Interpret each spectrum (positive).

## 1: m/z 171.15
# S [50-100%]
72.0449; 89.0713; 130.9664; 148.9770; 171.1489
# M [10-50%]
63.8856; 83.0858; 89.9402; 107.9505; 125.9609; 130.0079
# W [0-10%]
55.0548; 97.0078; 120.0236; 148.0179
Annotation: Low-mass fragments fit 89.0713 C3H9N2O+, 83.0858 C6H11+, 72.0449 C3H6NO+, 55.0548 C4H7+. Eluted at 2.8 min.

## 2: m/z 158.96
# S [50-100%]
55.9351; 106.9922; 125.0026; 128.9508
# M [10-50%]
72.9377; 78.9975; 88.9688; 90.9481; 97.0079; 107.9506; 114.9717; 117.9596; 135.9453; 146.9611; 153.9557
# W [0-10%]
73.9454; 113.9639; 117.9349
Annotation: Likely inorganic or metal-containing ion. Eluted at 3.0 min.

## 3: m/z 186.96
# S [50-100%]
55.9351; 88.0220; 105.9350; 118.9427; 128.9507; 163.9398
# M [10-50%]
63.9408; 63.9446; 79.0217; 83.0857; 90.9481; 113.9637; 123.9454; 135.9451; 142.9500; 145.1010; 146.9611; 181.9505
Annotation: Likely inorganic or metal-containing ion. Eluted at 2.9 min.

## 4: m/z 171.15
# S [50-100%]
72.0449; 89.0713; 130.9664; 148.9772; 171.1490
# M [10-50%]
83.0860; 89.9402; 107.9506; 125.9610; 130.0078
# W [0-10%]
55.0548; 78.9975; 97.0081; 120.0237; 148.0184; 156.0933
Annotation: Low-mass fragments fit 89.0713 C3H9N2O+, 83.0860 C6H11+, 72.0449 C3H6NO+, 55.0548 C4H7+. Eluted at 2.9 min.

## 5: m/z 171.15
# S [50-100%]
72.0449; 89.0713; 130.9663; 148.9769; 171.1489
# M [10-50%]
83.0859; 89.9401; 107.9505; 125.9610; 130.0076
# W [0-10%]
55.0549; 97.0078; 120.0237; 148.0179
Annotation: Low-mass fragments fit 89.0713 C3H9N2O+, 83.0859 C6H11+, 72.0449 C3H6NO+. Eluted at 2.8 min.

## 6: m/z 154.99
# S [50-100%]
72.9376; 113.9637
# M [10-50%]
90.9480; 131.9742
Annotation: Likely inorganic or metal-containing ion. Eluted at 2.8 min.

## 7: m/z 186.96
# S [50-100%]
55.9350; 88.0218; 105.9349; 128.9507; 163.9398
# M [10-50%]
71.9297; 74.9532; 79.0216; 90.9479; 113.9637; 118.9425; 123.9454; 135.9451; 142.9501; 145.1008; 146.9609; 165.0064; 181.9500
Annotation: Likely inorganic or metal-containing ion. Eluted at 2.9 min.

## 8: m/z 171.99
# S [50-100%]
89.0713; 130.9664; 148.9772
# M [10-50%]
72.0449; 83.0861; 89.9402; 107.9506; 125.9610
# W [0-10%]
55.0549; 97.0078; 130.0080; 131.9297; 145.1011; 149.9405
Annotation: Likely inorganic or metal-containing ion. Eluted at 2.9 min.

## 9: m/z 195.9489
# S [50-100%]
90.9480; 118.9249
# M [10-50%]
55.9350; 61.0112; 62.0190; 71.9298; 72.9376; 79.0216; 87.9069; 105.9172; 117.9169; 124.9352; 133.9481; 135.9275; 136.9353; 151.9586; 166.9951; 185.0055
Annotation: Likely inorganic or metal-containing ion. Eluted at 2.7 min.

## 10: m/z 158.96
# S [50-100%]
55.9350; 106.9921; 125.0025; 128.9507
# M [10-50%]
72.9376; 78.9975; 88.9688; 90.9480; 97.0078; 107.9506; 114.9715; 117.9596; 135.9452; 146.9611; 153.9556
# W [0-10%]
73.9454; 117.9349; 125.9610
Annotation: Likely inorganic or metal-containing ion. Eluted at 2.9 min.

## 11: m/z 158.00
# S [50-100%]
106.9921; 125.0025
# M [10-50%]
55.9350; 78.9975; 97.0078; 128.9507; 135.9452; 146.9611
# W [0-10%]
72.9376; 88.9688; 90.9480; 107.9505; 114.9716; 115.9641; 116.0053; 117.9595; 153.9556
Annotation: Likely inorganic or metal-containing ion. Eluted at 2.8 min.

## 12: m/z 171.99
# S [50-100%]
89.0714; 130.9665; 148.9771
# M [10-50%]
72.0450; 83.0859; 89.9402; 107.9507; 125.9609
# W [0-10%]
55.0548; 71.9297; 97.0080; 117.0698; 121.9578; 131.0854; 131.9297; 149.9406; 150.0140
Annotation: Likely inorganic or metal-containing ion. Eluted at 2.9 min.

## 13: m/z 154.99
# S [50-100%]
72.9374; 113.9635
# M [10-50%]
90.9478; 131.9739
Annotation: Likely inorganic or metal-containing ion. Eluted at 2.9 min.

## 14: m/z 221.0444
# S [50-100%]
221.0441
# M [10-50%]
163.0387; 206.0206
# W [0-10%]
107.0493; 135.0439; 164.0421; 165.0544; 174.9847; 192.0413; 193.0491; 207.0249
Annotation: Low-mass fragments fit 107.0493 C7H7O+. Eluted at 2.9 min.

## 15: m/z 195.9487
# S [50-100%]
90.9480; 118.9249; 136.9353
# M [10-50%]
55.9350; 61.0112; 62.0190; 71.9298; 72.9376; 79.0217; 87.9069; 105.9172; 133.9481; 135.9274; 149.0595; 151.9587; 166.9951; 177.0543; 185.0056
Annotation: Likely inorganic or metal-containing ion. Eluted at 2.8 min.

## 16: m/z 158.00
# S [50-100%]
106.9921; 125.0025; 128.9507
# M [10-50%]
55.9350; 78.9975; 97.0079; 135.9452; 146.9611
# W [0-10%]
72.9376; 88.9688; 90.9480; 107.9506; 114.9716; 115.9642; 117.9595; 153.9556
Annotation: Likely inorganic or metal-containing ion. Eluted at 2.8 min.

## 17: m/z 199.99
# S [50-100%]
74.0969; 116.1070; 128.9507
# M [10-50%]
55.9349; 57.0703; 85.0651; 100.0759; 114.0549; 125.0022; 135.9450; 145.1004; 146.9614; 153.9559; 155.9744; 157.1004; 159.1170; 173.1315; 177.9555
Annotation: Likely iron adduct ion: FeC4H13O3Cl+. This scan alone may not settle the call. Eluted at 2.8 min.

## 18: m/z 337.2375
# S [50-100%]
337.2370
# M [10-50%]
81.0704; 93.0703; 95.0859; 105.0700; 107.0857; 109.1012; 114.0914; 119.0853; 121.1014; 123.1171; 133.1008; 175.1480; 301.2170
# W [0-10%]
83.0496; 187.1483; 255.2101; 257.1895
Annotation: Low-mass fragments fit 119.0853 C9H11+, 114.0914 C6H12NO+, 109.1012 C8H13+, 107.0857 C8H11+, 105.0700 C8H9+, 95.0859 C7H11+, 93.0703 C7H9+, 83.0496 C5H7O+, 81.0704 C6H9+. Eluted at 3.0 min.

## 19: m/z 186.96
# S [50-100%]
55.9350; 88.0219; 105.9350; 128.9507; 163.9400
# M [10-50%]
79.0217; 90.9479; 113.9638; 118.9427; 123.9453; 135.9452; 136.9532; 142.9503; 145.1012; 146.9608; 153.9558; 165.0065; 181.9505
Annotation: Likely inorganic or metal-containing ion. Eluted at 2.8 min.

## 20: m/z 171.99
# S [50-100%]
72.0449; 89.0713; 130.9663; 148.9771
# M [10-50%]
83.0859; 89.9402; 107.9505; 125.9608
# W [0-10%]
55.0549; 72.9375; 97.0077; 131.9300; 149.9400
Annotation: Likely inorganic or metal-containing ion. Eluted at 2.8 min.

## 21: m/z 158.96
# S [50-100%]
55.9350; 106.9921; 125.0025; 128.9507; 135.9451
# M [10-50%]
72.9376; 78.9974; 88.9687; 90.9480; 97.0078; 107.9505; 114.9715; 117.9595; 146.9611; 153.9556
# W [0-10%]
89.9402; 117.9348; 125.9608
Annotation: Likely inorganic or metal-containing ion. Eluted at 2.8 min.

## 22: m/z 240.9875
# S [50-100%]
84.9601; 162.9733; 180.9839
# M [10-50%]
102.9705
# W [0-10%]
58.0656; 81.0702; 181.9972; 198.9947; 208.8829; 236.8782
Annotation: Likely inorganic or metal-containing ion. Eluted at 2.8 min.

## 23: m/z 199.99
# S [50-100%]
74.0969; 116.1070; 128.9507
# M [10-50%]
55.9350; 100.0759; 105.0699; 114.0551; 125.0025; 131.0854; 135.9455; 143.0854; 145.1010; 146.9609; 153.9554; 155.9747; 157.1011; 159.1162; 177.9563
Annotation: Likely iron adduct ion: FeC4H13O3Cl+. This scan alone may not settle the call. Eluted at 2.8 min.

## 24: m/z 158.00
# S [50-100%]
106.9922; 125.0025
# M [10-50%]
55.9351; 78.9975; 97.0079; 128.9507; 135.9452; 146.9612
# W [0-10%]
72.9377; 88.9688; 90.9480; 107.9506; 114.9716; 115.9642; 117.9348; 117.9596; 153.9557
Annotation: Likely inorganic or metal-containing ion. Eluted at 2.9 min.

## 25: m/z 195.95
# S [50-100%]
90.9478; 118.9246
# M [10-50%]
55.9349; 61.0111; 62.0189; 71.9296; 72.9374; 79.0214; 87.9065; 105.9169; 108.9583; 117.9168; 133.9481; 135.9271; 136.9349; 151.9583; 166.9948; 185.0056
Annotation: Likely inorganic or metal-containing ion. Eluted at 2.9 min.

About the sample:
Sample origin: Euphorbiaceae
Mass spectrometer: Q-Exactive Plus
Preparation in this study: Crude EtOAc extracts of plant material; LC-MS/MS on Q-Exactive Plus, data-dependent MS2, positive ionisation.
Method: Q-Exactive Plus, ddMS2, positive mode
Setting: New Caledonia
Extract: ethyl acetate
Material: plant crude extract
Data set: New Caledonian Euphorbiaceae part2
Accession: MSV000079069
